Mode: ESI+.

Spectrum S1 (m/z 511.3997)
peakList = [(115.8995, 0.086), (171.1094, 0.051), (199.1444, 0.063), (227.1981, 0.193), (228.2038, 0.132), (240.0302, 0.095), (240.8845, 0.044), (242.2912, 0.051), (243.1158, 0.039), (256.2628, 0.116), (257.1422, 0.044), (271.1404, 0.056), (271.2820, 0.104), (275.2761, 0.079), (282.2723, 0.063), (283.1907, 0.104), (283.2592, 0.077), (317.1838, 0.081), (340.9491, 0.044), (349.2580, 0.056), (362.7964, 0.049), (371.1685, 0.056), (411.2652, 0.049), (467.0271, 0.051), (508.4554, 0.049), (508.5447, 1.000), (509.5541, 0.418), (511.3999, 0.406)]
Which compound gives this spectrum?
Tentative composition C28H56NaO6+. This scan alone may not settle the call. Much of the strong signal is not assigned to this ion. Elutes at 521 s.

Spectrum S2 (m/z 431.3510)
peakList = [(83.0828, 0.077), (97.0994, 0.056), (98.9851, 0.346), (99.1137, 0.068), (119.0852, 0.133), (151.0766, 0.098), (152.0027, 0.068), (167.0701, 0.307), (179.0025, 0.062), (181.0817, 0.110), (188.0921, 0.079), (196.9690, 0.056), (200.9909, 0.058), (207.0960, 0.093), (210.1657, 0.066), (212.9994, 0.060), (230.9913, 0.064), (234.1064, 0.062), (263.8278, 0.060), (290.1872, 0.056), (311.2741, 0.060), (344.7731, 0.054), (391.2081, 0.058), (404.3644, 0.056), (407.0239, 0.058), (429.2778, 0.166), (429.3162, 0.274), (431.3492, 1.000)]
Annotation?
Tentative composition C28H47O3+. Elutes at 524 s.

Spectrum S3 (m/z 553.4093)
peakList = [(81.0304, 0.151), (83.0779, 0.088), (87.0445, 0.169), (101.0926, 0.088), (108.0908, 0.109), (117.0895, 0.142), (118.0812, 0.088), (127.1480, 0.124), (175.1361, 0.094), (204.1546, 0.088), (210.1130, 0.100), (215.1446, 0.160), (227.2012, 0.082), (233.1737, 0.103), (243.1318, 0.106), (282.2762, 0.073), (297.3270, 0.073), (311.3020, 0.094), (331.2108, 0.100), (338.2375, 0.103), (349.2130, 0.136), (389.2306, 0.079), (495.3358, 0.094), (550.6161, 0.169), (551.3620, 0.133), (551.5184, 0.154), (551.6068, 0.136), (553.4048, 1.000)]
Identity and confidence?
Tentative composition C30H58NaO7+. Another ion of the same compound would help confirm this. Elutes at 524 s.

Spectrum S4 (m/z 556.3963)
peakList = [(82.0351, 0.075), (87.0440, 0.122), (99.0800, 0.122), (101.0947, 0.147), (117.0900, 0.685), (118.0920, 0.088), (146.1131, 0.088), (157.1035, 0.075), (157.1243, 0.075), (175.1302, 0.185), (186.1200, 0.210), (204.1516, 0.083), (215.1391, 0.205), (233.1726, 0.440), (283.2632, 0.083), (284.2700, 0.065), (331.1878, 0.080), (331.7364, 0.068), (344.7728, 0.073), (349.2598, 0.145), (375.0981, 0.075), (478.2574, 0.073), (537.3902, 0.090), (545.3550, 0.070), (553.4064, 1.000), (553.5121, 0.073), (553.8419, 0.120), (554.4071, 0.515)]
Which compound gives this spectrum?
Fragments with one fitting formula: 87.0440 C4H7O2+. Elutes at 526 s.

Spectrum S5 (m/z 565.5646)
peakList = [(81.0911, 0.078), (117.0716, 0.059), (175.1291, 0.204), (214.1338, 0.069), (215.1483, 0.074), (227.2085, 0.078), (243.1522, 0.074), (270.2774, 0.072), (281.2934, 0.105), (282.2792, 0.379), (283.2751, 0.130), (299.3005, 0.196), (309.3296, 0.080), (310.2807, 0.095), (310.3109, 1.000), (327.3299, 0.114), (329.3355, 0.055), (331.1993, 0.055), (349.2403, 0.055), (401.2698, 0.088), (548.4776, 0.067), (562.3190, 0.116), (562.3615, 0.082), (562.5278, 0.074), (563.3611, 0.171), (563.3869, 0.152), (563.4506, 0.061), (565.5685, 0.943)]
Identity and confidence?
Tentative composition C36H73N2O2+. Elutes at 532 s.
Assigned peaks: 565.5685 precursor; 310.3109 C20H40NO+; 283.2751 C17H35N2O+; 282.2792 C18H36NO+; 281.2934 C18H37N2+; 270.2774 C17H36NO+
Structure candidates for C36H72N2O2 [M+H]+, most likely first: 0.37 N-[2-(hexadecanoylamino)ethyl]octadecanamide, CCCCCCCCCCCCCCCCCC(=O)NCCNC(=O)CCCCCCCCCCCCCCC; 0.09 N-[4-(hexadecanoylamino)butyl]hexadecanamide, CCCCCCCCCCCCCCCC(=O)NCCCCNC(=O)CCCCCCCCCCCCCCC; 0.54 not listed

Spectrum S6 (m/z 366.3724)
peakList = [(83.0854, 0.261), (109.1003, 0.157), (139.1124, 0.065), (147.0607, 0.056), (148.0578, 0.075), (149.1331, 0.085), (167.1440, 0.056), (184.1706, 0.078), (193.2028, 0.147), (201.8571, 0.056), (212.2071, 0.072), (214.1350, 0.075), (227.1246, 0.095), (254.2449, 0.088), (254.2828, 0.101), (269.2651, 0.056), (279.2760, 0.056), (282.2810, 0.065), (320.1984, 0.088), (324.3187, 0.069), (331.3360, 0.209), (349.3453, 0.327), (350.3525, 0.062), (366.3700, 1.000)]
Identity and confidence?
Likely the lipid FA 24:1 amide (C24H47NO, [M+H]+). Elutes at 535 s.
Assigned peaks: 366.3700 precursor; 349.3453 C24H45O+ (NH3 lost); 331.3360 C24H43+ (H2O + NH3 lost); 254.2828 C17H36N+; 149.1331 C11H17+; 139.1124 C9H15O+; 109.1003 C8H13+; 83.0854 C6H11+

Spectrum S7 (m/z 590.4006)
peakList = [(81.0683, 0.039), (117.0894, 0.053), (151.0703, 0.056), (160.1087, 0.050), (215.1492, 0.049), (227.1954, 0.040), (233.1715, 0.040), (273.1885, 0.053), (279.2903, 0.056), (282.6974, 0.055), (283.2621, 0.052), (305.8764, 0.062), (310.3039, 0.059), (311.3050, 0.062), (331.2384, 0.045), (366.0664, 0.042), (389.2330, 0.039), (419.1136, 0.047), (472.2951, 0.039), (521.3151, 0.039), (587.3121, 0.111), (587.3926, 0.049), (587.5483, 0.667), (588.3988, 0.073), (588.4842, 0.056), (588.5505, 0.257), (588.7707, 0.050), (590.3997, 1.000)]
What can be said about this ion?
Tentative composition C32H57NNaO7+. Another ion of the same compound would help confirm this. Elutes at 538 s.

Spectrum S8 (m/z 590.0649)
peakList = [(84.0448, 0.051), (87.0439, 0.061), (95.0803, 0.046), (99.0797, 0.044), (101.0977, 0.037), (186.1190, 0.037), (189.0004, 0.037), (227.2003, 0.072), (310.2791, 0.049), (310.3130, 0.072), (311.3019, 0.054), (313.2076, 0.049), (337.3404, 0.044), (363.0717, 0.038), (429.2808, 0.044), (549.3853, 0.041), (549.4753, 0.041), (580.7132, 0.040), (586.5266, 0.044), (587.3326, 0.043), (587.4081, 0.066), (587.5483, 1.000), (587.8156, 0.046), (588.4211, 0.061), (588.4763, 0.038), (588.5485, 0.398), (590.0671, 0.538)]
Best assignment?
Likely inorganic or metal-containing ion. This scan alone may not settle the call. Elutes at 538 s.

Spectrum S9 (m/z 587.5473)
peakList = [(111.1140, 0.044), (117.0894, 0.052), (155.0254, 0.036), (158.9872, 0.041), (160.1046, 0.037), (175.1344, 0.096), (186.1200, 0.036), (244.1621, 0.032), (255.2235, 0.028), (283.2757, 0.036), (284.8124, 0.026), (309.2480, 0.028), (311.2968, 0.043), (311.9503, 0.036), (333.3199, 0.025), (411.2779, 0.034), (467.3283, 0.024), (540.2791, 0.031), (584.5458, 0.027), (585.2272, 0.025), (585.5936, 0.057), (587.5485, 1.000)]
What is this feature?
Tentative composition C36H72N2NaO2+. Another ion of the same compound would help confirm this. Elutes at 539 s.

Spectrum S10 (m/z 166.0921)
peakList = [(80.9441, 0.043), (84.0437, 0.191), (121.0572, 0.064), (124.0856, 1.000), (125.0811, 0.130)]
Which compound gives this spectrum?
Not annotated. Elutes at 540 s.

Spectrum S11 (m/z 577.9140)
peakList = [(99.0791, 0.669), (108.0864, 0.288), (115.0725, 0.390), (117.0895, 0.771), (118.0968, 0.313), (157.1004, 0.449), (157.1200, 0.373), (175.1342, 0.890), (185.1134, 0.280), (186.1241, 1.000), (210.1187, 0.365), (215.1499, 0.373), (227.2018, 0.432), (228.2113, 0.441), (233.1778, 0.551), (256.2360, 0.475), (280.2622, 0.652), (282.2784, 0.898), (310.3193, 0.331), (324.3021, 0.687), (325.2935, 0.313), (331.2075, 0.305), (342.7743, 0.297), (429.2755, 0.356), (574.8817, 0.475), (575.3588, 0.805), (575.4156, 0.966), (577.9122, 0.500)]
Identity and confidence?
Fragments with one fitting formula: 157.1004 C12H13+, 118.0968 C4H12N3O+. Elutes at 542 s.

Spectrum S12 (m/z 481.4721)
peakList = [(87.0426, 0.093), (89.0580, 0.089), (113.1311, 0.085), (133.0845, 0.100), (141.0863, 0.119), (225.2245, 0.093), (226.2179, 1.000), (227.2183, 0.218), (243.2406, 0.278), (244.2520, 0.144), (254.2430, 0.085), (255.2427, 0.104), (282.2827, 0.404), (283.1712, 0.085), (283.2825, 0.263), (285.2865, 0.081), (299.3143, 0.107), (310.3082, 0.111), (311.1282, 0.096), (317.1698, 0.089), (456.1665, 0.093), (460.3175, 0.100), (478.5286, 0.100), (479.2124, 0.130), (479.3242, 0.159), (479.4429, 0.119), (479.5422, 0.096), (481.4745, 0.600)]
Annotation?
The ion is C30H61N2O2+. This scan alone may not settle the call. Elutes at 544 s.

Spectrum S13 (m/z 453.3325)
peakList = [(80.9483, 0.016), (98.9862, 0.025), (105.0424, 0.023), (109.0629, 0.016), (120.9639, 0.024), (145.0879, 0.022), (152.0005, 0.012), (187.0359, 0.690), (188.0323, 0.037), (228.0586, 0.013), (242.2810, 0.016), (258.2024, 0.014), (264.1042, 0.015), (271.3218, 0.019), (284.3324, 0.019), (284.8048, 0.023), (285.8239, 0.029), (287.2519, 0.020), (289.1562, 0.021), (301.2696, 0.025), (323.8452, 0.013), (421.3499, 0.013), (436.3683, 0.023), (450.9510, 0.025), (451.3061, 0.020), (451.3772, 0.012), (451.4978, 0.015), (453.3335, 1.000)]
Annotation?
Tentative composition C23H50O6P+. This scan alone may not settle the call. Elutes at 545 s.
Assigned peaks: 453.3335 precursor; 187.0359 C4H12O6P+
Structure candidates for C23H49O6P [M+H]+, most likely first: 0.08 2,3-dihydroxypropyl icosyl hydrogen phosphate, CCCCCCCCCCCCCCCCCCCCOP(=O)(O)OCC(O)CO; 0.03 CC(C)(CCCCCO)CCCCOCCCCC(C)(C)CCCCOP(=O)(O)O; 0.89 not listed

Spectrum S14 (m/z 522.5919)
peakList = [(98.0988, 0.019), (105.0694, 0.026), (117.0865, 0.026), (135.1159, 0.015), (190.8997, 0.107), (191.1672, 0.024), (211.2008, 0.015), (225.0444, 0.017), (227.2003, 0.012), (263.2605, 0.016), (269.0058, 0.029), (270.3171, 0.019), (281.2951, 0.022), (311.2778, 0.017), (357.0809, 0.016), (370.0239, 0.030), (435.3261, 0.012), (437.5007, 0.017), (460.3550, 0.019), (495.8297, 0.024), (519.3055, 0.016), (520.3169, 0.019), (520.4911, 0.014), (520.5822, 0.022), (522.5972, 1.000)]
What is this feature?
Fragments with one fitting formula: 135.1159 C10H15+, 105.0694 C8H9+. Elutes at 546 s.

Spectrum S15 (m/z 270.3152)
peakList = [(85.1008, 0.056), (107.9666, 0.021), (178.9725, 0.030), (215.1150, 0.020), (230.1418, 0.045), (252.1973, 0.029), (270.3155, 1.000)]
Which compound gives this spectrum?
The ion is C18H40N+. Elutes at 548 s.

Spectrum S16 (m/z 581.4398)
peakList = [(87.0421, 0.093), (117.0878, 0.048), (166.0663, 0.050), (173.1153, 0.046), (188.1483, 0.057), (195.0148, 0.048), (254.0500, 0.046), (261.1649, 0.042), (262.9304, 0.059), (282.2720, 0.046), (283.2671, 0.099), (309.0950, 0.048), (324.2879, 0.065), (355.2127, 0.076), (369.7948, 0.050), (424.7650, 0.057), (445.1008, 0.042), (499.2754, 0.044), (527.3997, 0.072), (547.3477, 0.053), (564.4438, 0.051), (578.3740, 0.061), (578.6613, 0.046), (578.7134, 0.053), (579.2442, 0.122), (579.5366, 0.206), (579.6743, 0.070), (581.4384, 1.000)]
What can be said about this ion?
Tentative composition C32H62NaO7+. This scan alone may not settle the call. Elutes at 552 s.

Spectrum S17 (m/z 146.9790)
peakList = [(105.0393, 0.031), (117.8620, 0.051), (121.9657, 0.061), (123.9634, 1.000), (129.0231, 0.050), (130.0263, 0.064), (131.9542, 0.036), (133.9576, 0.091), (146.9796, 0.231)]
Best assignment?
Likely inorganic or metal-containing ion. Elutes at 556 s.

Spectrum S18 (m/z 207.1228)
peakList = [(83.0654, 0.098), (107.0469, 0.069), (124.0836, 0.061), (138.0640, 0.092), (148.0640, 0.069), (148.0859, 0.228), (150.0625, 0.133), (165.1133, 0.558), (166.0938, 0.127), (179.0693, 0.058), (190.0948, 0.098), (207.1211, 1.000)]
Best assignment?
Losses from the precursor: NH3 to 190.0948. Candidate ion formulas, none certain: C10H15N4O+, score 0.52. If C10H15N4O+: main product ions: 165.1133 C8H13N4+, 148.0859 C8H10N3+. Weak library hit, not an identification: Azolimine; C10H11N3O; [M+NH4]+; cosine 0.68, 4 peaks. Elutes at 556 s.

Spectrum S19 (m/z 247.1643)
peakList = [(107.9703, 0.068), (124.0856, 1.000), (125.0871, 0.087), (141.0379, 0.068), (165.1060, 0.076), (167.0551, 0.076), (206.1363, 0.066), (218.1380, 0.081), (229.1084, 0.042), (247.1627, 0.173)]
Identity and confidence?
Tentative composition C11H23N2O4+. This scan alone may not settle the call. Elutes at 562 s.

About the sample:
Organism or sample type: Homo sapiens
Mass spectrometer: maXis
Study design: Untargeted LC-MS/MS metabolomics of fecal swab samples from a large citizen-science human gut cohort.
Material: feces
Extract: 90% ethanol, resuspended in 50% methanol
Study: AmericanGut3K dataset
